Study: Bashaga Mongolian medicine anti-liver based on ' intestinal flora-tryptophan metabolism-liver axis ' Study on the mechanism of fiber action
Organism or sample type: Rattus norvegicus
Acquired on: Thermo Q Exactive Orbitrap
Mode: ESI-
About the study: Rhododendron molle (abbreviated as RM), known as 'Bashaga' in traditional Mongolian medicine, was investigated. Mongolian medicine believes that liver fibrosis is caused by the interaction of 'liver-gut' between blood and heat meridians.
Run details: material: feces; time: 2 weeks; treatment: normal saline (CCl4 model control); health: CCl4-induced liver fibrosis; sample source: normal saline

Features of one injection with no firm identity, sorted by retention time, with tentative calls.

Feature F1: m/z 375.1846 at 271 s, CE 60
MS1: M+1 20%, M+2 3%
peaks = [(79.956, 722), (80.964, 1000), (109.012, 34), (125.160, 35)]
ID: Ion formula probably C18H31O6S-.

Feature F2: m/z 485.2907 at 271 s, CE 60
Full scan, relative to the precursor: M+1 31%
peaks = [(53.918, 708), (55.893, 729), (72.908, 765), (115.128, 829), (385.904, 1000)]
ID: Ion formula probably C29H41O6-. Some main peaks are unassigned, so the spectrum may be mixed.

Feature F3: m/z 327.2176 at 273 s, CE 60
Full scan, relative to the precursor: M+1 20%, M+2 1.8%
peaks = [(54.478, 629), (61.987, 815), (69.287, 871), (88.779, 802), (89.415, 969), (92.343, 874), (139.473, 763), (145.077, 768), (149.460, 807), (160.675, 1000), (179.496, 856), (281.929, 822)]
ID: Ion formula probably C18H31O5-. Some main peaks are unassigned, so the spectrum may be mixed.

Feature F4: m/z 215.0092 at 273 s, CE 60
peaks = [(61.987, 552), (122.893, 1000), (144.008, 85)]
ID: Reads as inorganic or metal-containing ion. Confidence 0.80. The spectrum may be mixed.

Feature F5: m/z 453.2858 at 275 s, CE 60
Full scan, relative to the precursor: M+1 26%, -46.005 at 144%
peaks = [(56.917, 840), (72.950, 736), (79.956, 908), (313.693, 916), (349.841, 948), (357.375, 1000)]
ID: Ion formula probably C25H41O7-. Some main peaks are unassigned, so the spectrum may be mixed.

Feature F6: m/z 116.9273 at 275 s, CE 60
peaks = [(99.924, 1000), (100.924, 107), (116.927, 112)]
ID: Reads as inorganic or metal-containing ion. A better scan would help confirm this. Confidence 0.78.

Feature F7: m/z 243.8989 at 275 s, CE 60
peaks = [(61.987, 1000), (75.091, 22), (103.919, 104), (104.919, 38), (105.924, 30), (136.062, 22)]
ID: Reads as inorganic or metal-containing ion. Confidence 0.80.

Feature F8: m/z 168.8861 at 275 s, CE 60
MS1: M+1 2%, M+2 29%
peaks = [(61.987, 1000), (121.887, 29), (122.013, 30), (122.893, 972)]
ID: Reads as inorganic or metal-containing ion. Confidence 0.65.

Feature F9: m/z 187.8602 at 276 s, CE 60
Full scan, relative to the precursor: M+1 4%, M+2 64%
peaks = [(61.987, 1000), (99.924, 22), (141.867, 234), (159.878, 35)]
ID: Reads as inorganic or metal-containing ion. Confidence 0.80.

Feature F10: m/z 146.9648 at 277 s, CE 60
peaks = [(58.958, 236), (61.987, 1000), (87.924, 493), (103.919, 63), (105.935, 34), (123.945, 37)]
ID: Reads as inorganic or metal-containing ion. Confidence 0.80. The spectrum may be mixed.

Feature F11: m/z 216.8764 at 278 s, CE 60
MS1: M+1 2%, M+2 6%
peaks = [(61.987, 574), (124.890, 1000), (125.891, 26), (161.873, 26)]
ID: Reads as inorganic or metal-containing ion. A better scan would help confirm this. Confidence 0.56.

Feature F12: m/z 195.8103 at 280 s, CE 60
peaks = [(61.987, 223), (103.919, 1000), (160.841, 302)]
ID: Reads as inorganic or metal-containing ion. A better scan would help confirm this. Confidence 0.78.

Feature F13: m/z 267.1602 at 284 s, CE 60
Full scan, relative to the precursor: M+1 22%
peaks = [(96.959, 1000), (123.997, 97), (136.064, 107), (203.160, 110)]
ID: Ion formula probably C15H23O4-. Some main peaks are unassigned, so the spectrum may be mixed.

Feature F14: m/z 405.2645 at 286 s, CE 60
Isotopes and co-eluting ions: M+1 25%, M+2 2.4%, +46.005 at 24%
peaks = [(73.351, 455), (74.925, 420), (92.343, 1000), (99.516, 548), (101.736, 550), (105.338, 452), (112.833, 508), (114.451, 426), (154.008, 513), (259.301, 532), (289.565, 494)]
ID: Ion formula probably C24H37O5-. Some main peaks are unassigned, so the spectrum may be mixed.

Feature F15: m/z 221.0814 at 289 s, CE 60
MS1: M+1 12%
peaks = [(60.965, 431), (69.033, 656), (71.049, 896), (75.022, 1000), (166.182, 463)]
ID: Likely formula C12H14O4 ([M-H]-, ion C12H13O4-). Some main peaks are unassigned, so the spectrum may be mixed.
